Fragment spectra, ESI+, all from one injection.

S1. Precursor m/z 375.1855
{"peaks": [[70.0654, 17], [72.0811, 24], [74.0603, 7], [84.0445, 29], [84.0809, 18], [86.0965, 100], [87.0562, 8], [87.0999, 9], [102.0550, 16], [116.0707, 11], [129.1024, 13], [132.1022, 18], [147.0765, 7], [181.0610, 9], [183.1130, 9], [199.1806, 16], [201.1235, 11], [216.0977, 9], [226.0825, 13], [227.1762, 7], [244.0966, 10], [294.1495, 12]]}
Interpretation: [M+H]+ of C15H26N4O7; a weak lead is Glu-Asn-Ile, CCC(C)C(NC(=O)C(CC(N)=O)NC(=O)C(N)CCC(=O)O)C(=O)O or something close to it. (p = 0.50). RT = 1.0 min

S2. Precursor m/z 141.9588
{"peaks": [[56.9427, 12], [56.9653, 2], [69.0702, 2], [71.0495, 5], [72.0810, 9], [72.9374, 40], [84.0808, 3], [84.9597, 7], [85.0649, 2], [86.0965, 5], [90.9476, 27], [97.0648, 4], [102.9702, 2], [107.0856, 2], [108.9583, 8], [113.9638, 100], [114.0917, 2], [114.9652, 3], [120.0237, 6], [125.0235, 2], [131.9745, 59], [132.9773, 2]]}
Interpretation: Reads as inorganic or metal-containing ion. (p = 0.80). RT = 1.0 min

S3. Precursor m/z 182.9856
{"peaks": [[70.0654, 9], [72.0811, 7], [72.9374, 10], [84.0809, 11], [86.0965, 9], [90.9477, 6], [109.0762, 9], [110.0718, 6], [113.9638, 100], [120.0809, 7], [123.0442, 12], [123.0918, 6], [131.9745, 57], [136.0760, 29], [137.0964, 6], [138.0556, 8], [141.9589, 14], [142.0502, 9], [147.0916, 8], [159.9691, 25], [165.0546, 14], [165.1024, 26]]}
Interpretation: Probably not a sample metabolite as such: iron adduct ion, FeC5H7N2O2+. (p = 0.95). RT = 1.0 min

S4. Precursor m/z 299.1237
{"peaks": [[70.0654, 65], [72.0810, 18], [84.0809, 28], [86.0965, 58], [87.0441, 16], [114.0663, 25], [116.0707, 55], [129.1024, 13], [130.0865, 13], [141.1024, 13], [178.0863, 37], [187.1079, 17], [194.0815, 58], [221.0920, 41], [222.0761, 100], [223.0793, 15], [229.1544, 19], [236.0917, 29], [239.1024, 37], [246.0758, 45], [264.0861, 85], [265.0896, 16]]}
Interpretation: Mass differences fit H2O + NH3 to 264.0861, C2H4O2 to 239.1024. Tentative composition C13H19N2O6+. (p = 0.74). RT = 1.0 min.
Structure candidates for C13H15NO6 [M+NH4]+, most likely first: O=C(O)CCc1cc(O)c2n(c1=O)C(C(=O)O)CCC2, p=0.16; other, p=0.84

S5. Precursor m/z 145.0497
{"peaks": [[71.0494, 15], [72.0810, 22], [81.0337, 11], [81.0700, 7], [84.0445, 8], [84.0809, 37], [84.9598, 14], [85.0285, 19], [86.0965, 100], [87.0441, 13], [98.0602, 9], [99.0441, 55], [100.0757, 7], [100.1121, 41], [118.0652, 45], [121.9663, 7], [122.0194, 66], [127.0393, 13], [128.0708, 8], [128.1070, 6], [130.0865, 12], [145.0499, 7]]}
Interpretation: Mass differences fit H2O to 127.0393, CH2O2 to 99.0441, C2H4O2 to 85.0285, C2H2O3 to 71.0494. Small ions: 87.0441 C4H7O2+, 85.0285 C4H5O2+, 84.0445 C4H6NO+. RT = 1.0 min

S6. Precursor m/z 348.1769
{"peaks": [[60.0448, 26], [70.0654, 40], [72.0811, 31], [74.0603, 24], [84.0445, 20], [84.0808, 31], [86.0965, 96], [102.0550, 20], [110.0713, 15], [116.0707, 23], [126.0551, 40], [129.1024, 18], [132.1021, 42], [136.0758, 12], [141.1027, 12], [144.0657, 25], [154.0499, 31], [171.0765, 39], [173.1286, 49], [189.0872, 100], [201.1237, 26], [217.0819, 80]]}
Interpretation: C14H26N3O7+; most likely C14H25N3O7 as [M+H]+. No structure assigned. A better scan would help confirm this. (p = 0.85). RT = 1.0 min

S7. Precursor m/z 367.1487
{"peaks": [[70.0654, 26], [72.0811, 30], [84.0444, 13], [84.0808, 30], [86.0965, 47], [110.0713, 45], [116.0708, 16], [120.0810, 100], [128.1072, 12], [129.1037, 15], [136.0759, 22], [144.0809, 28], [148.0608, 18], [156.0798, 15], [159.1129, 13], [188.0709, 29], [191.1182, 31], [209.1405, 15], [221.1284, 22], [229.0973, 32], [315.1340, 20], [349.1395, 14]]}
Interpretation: Mass differences fit H2O to 349.1395, C6H8O6 to 191.1182. Tentative composition C17H23N2O7+. (p = 0.54). RT = 1.0 min

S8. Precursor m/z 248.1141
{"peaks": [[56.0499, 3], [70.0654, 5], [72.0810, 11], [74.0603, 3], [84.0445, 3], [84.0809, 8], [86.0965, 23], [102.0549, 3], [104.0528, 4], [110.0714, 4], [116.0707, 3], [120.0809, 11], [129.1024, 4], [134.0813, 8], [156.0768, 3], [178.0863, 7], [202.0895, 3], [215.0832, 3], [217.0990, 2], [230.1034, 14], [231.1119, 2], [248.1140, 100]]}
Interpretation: Mass differences fit H2O to 230.1034. Assigned ions: 230.1034 C11H12N5O+, 72.0810 C4H10N+. C11H14N5O2+; most likely C11H13N5O2 as [M+H]+. No structure assigned. (p = 0.73). RT = 1.1 min

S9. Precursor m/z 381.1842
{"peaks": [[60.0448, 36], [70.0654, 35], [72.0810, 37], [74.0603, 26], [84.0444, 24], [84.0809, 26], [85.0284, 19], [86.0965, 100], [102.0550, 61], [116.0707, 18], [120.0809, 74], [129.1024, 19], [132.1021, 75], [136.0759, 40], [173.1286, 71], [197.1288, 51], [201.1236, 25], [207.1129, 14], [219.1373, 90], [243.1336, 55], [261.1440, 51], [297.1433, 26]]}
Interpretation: Mass differences fit C6H12O6 to 201.1236. C15H29N2O9+; most likely C15H28N2O9 as [M+H]+. No structure assigned. A better scan would help confirm this. (p = 0.91). RT = 1.1 min

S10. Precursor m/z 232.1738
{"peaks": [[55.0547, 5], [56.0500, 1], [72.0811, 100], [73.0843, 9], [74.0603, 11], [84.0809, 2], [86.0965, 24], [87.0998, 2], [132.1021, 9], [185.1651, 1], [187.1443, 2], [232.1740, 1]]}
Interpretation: [M+H]+ of C11H22N2O3; a weak lead is H-Ile-Val-OH, CCC(C)C(N)C(=O)NC(C(=O)O)C(C)C or something close to it. Class: Carboxylic acids and derivatives. What was isolated is the M+1 isotope of that ion. (p = 0.65). RT = 1.1 min

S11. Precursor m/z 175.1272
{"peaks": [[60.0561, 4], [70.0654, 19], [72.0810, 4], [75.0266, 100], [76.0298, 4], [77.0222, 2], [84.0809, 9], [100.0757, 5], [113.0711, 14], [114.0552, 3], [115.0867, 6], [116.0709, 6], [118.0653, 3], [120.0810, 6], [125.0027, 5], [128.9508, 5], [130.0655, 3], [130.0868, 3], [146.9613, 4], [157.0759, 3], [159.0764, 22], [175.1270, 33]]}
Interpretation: Tentative composition C8H19N2S+. (p = 0.72). RT = 1.1 min

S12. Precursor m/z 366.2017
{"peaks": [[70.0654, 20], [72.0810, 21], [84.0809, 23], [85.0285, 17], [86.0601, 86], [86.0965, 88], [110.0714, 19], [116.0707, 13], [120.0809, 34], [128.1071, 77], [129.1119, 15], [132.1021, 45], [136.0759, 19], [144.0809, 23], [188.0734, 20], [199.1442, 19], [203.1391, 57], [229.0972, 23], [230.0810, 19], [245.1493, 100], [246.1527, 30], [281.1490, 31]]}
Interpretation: C18H28N3O5+; most likely C18H27N3O5 as [M+H]+. No structure assigned. A better scan would help confirm this. (p = 0.80). RT = 1.1 min

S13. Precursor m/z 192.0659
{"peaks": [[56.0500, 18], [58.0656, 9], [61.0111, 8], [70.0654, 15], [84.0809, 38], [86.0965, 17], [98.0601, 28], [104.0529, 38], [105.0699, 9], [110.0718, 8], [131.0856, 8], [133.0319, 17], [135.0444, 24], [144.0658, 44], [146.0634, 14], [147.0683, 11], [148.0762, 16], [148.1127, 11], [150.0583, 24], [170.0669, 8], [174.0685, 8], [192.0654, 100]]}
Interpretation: Mass differences fit CO2 to 148.0762. Tentative composition C10H10NO3+. A better scan would help confirm this. RT = 1.1 min

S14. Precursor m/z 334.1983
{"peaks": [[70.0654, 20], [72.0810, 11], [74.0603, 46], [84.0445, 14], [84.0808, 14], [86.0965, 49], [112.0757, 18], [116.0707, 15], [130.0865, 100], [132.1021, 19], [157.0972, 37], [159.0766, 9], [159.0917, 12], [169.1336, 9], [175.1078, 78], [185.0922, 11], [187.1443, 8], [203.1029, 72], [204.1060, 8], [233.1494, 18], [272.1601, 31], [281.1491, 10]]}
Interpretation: [M+H]+ of C14H27N3O6; a weak lead is Thr-Thr-Leu, CC(C)CC(NC(=O)C(NC(=O)C(N)C(C)O)C(C)O)C(=O)O or something close to it. (p = 0.51). RT = 1.1 min.
Structure candidates for C14H27N3O6 [M+H]+, most likely first: Thr-Thr-Leu, CC(C)CC(NC(=O)C(NC(=O)C(N)C(C)O)C(C)O)C(=O)O, p=0.18; Thr-Thr-Ile, CCC(C)C(NC(=O)C(NC(=O)C(N)C(C)O)C(C)O)C(=O)O, p=0.07; other, p=0.75

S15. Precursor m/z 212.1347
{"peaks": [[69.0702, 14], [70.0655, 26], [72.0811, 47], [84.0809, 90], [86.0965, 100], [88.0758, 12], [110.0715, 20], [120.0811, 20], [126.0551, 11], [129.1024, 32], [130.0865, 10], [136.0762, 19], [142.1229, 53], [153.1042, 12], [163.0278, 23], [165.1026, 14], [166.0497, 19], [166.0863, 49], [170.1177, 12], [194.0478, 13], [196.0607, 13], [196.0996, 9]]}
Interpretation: Unknown. RT = 1.2 min

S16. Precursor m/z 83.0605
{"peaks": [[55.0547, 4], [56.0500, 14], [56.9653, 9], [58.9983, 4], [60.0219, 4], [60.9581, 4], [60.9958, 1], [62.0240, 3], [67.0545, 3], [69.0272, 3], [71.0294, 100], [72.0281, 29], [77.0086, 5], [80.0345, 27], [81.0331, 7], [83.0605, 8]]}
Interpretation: Mass differences fit HCN to 56.0500. Tentative composition C4H7N2+. The call may need more than this one scan. Some main peaks are unassigned, so the spectrum may be mixed. RT = 1.2 min

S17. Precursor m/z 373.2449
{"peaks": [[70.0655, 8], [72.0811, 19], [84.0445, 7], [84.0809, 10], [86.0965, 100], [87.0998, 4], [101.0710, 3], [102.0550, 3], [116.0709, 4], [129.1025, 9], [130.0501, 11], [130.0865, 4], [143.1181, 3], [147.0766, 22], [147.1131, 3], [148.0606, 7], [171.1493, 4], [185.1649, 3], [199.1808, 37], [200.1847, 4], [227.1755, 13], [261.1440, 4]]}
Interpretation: Fragment formulas: 199.1808 C11H23N2O+, 147.0766 C5H11N2O3+, 86.0965 C5H12N+. [M+H]+ of C17H32N4O5; a weak lead is Ile-Ile-Gln, CCC(C)C(N)C(=O)NC(C(=O)NC(CCC(N)=O)C(=O)O)C(C)CC or something close to it. (p = 0.52). RT = 1.2 min.
Structure candidates for C17H32N4O5 [M+H]+, most likely first: Ile-Ile-Gln, CCC(C)C(N)C(=O)NC(C(=O)NC(CCC(N)=O)C(=O)O)C(C)CC, p=0.12; Ile-Leu-Gln, CCC(C)C(N)C(=O)NC(CC(C)C)C(=O)NC(CCC(N)=O)C(=O)O, p=0.04; Leu-Leu-Gln, CC(C)CC(N)C(=O)NC(CC(C)C)C(=O)NC(CCC(N)=O)C(=O)O, p=0.03; other, p=0.81

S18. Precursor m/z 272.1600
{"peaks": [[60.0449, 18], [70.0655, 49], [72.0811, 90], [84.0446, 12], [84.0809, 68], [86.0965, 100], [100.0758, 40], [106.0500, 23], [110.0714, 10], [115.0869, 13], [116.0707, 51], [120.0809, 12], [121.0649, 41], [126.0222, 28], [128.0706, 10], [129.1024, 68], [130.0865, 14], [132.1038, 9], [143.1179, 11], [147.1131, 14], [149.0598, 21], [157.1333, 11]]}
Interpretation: Mass differences fit C5H7NO3 to 143.1179. C12H22N3O4+; most likely C12H21N3O4 as [M+H]+. No structure assigned. (p = 0.74). RT = 1.2 min.
Structure candidates for C12H21N3O4 [M+H]+, most likely first: Gly-Val-Pro, CC(C)C(NC(=O)CN)C(=O)N1CCCC1C(=O)O, p=0.08; CCC(C)C(NC(N)=O)C(=O)N1CCCC1C(=O)O (in silico), p=0.03; other, p=0.89

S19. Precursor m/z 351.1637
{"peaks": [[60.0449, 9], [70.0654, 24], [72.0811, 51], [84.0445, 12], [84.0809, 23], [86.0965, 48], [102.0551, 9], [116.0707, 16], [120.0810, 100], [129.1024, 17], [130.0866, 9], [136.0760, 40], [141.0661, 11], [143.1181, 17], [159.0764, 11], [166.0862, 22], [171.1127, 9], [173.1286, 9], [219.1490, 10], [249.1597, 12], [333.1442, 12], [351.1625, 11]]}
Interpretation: C16H23N4O5+; most likely C16H22N4O5 as [M+H]+. No structure assigned. A better scan would help confirm this. (p = 0.79). RT = 1.2 min.
Structure candidates for C16H22N4O5 [M+H]+, most likely first: Gly-Gln-Phe, NCC(=O)NC(CCC(N)=O)C(=O)NC(Cc1ccccc1)C(=O)O, p=0.30; Gly-Phe-Gln, NCC(=O)NC(Cc1ccccc1)C(=O)NC(CCC(N)=O)C(=O)O, p=0.03; other, p=0.67

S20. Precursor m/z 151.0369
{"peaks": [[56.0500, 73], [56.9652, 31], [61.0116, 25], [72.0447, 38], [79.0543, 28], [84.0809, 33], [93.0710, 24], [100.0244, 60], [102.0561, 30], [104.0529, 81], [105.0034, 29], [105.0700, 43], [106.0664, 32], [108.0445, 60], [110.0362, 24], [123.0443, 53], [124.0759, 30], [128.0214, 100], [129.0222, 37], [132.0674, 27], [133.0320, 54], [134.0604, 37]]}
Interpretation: Small ions: 79.0543 C6H7+, 72.0447 C3H6NO+. RT = 1.2 min

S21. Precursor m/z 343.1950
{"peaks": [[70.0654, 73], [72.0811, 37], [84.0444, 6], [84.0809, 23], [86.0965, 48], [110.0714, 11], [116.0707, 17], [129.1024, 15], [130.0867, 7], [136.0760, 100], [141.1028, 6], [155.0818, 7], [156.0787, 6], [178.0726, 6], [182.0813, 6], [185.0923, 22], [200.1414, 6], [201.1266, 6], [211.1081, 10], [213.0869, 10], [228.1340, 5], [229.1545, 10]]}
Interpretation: C15H27N4O5+; most likely C15H26N4O5 as [M+H]+. No structure assigned. Class: Carboxylic acids and derivatives. A better scan would help confirm this. (p = 0.92). RT = 1.2 min.
Structure candidates for C15H26N4O5 [M+H]+, most likely first: Asn-Ile-Pro, CCC(C)C(NC(=O)C(N)CC(N)=O)C(=O)N1CCCC1C(=O)O, p=0.11; Asn-Leu-Pro, CC(C)CC(NC(=O)C(N)CC(N)=O)C(=O)N1CCCC1C(=O)O, p=0.05; other, p=0.84

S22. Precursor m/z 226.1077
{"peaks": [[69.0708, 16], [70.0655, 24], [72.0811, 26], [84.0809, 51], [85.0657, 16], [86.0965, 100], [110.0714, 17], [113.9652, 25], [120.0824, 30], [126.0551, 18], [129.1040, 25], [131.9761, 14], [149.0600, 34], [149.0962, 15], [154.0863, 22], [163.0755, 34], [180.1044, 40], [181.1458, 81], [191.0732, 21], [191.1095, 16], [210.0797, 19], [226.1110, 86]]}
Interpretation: Small ions: 86.0965 C5H12N+, 84.0809 C5H10N+, 72.0811 C4H10N+, 70.0655 C4H8N+, 69.0708 C5H9+. RT = 1.2 min

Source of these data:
Species: Mus musculus
Acquired on: Q-Exactive
Preparation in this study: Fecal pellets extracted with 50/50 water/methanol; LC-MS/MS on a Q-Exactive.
Run details: setting: On counter; extract: 50/50 water/methanol; medium: high-fat diet; latitude and longitude as deposited: 32.84 N, 117.26 W; genotype: LDLR knockout; material: feces; cage: 3; treatment: room air control; time: collection 1; dose: 8 weeks
Title: Mouse Fecal Metabolites
Keywords: Mouse, Fecal, Feces
